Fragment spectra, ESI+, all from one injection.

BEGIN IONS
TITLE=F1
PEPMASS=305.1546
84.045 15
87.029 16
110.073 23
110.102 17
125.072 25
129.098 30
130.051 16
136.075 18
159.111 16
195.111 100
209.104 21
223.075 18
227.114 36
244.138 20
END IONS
Low-mass fragments fit 84.045 C4H6NO+. No formula scored well. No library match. Elutes at 2.3 min.

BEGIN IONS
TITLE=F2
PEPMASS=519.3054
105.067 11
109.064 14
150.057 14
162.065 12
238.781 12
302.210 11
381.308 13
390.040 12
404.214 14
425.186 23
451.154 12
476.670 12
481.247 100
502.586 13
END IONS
No formula scored well. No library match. Elutes at 9.2 min.

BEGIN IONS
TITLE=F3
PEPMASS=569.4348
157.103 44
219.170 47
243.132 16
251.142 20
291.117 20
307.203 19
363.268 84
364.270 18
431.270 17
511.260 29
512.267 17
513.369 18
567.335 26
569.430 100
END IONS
Losses from the precursor: C4H8 to 513.369. No formula scored well. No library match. Elutes at 9.5 min.

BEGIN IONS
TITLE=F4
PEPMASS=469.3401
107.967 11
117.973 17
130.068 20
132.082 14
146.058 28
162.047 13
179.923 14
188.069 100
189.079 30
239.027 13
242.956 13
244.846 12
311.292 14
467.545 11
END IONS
Probably FA 18:1 amide of tryptophan, C29H44N2O3, as [M+H]+. Confidence 0.75. Elutes at 8.8 min.
Peak formulas, by exact mass: 311.292 C20H39O2+ (loss of C9H6N2O); 188.069 C11H10NO2+; 146.058 C9H8NO+

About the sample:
Species named by the depositors: Homo sapiens
MS platform: maXis
Preparation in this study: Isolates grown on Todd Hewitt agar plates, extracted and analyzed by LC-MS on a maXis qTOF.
Material: clinical isolate from cystic fibrosis patient
Medium: Todd Hewitt agar
Title: CF Strains Todd Hewitt Agar
